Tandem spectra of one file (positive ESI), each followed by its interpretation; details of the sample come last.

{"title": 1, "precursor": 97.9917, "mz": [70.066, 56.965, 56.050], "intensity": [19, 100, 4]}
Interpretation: Likely inorganic or metal-containing ion. Estimated probability 0.80. Observed at 515 s.

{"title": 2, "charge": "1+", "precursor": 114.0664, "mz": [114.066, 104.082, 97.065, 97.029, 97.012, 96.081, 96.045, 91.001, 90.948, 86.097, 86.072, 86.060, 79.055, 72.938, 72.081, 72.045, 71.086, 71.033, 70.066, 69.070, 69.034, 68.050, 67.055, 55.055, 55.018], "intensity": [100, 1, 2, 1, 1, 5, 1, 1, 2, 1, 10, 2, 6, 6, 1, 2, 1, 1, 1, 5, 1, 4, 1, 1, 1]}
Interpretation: Ion C4H8N3O+, likely [M+H]+ of C4H7N3O; structure open. Observed at 517 s.

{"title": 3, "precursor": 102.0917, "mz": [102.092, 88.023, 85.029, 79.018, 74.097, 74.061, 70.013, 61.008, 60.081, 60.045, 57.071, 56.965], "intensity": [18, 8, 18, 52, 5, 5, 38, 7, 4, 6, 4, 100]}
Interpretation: Fragments with one fitting formula: 60.045 C2H6NO+. No formula scored well. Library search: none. Observed at 518 s.

{"title": 4, "precursor": 124.0871, "mz": [124.087, 112.039, 107.060, 96.045, 83.061, 81.053, 80.050, 78.034, 66.034], "intensity": [100, 1, 8, 15, 12, 2, 10, 3, 1], "ion": ["C6H10N3+ precursor", "", "C6H7N2+ (loss of NH3)", "", "C4H7N2+ (loss of C2H3N)", "", "C5H6N+ (loss of CH4N2)", "C5H4N+ (loss of CH6N2)", "C4H4N+ (loss of C2H6N2)"]}
Interpretation: Composition C6H10N3+; not identified further. Estimated probability 1.00. Observed at 518 s.

{"title": 5, "charge": "1+", "precursor": 230.1396, "mz": [230.140, 212.164, 202.238, 189.113, 186.105, 149.082, 148.086, 140.991, 139.895, 127.032, 124.087, 107.060, 93.070, 84.040, 81.070, 72.081, 69.058, 60.081, 58.066], "intensity": [100, 8, 2, 7, 7, 4, 12, 3, 2, 13, 15, 4, 2, 2, 3, 4, 2, 2, 19], "ion": ["C12H16N5+ precursor", "", "", "C10H13N4+ (loss of C2H3N)", "", "C7H9N4+ (loss of C5H7N)", "C8H10N3+ (loss of C4H6N2)", "", "", "", "C6H10N3+", "C6H7N2+", "C7H9+", "", "C6H9+", "C4H10N+", "", "C3H10N+", "C3H8N+"]}
Interpretation: Tentative composition C12H16N5+. This spectrum alone may not be enough to confirm it. Estimated probability 0.83. Observed at 520 s.

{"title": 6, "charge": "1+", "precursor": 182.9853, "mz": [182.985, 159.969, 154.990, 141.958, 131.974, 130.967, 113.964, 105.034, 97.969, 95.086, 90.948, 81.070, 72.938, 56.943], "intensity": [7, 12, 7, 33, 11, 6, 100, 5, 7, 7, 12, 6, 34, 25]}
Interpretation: Likely inorganic or metal-containing ion. Estimated probability 0.80. Observed at 521 s.

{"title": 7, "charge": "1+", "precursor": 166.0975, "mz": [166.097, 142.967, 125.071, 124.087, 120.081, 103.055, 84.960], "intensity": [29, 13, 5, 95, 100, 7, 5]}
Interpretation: Ion C8H12N3O+, likely [M+H]+ of C8H11N3O; structure open. Observed at 522 s.

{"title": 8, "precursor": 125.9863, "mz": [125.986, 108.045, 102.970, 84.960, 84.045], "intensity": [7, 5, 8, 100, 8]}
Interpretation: Likely calcium adduct ion: CaC3H4NO2+. Estimated probability 0.65. Observed at 524 s.

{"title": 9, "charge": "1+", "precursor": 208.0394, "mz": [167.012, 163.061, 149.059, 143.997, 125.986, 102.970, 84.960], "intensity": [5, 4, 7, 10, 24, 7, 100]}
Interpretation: Likely inorganic or metal-containing ion. Estimated probability 0.80. Observed at 526 s.

{"title": 10, "charge": "1+", "precursor": 239.1487, "mz": [221.116, 221.096, 215.927, 210.921, 209.124, 192.910, 178.078, 174.901, 156.890, 154.960, 135.117, 133.086, 123.117, 119.086, 109.101, 107.086, 105.070, 95.086, 95.049, 91.055, 90.977, 89.060, 85.065, 83.086, 81.070, 71.086, 69.070, 67.055, 57.070, 56.965, 55.055], "intensity": [6, 22, 10, 7, 6, 39, 7, 27, 6, 5, 7, 42, 6, 12, 12, 9, 6, 40, 8, 6, 11, 100, 7, 6, 11, 9, 10, 27, 30, 29, 8], "ion": ["", "", "", "", "", "", "", "", "", "", "", "C6H13O3+", "C9H15+", "C9H11+", "C8H13+", "C8H11+", "C8H9+", "C7H11+", "C6H7O+", "C7H7+", "", "C4H9O2+", "C5H9O+", "C6H11+", "C6H9+", "C5H11+", "C5H9+", "C5H7+", "C4H9+", "", "C4H7+"]}
Interpretation: Ion C10H23O6+, likely [M+H]+ of C10H22O6; structure open. Estimated probability 0.82. Observed at 527 s.
Ranked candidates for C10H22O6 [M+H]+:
  pentaethylene glycol, OCCOCCOCCOCCOCCO, p=24%
  none of these, p=76%

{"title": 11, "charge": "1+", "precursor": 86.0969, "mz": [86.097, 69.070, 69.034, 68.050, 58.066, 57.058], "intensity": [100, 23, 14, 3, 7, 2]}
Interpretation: Losses from the precursor: NH3 to 69.070, C2H4 to 58.066. No formula scored well. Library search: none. Observed at 528 s.

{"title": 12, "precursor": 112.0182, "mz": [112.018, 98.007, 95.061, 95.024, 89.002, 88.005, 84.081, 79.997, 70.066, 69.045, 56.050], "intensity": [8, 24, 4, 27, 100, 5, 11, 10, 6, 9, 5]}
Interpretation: No formula scored well. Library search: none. Observed at 528 s.

{"title": 13, "precursor": 114.0916, "mz": [114.091, 104.082, 97.065, 97.011, 96.081, 96.045, 91.001, 90.948, 86.097, 86.072, 86.060, 79.055, 72.938, 72.081, 72.045, 71.049, 71.033, 70.066, 69.070, 69.034, 68.050, 55.055, 55.018], "intensity": [100, 2, 3, 1, 8, 1, 2, 2, 1, 18, 3, 10, 6, 2, 3, 1, 1, 1, 9, 1, 6, 1, 1], "ion": ["C6H12NO+ precursor", "", "C6H9O+ (loss of NH3)", "", "C6H10N+ (loss of H2O)", "", "", "", "C5H12N+ (loss of CO)", "", "C4H8NO+ (loss of C2H4)", "C6H7+ (loss of H2O + NH3)", "", "C4H10N+ (loss of C2H2O)", "C3H6NO+ (loss of C3H6)", "C4H7O+ (loss of C2H5N)", "", "C4H8N+ (loss of C2H4O)", "C5H9+ (loss of CH3NO)", "C4H5O+ (loss of C2H7N)", "C4H6N+ (loss of C2H6O)", "C4H7+ (loss of C2H5NO)", "C3H3O+ (loss of C3H9N)"]}
Interpretation: [M+H]+ of C6H11NO; best candidate, uncertain: Caprolactam, OC1=NCCCCC1. Estimated probability 0.68. Observed at 534 s.
Ranked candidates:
  Caprolactam, OC1=NCCCCC1 as [M+H]+, p=68%
  Aminocaproic acid, NCCCCCC(=O)O as [M+H-H2O]+, p=4%
  none of these, p=28%

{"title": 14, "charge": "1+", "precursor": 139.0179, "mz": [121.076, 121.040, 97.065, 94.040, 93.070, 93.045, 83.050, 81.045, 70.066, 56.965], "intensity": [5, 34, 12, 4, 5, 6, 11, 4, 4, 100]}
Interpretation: No formula scored well. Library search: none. Observed at 540 s.

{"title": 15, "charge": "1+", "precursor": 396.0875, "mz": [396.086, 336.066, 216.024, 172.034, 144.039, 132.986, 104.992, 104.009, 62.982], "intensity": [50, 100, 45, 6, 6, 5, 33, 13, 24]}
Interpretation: Losses from the precursor: C2H4O2 to 336.066, C6H12O6 to 216.024. No formula scored well. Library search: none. Observed at 540 s.

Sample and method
Acquired on: Q Exactive Plus
Run type: blank
Data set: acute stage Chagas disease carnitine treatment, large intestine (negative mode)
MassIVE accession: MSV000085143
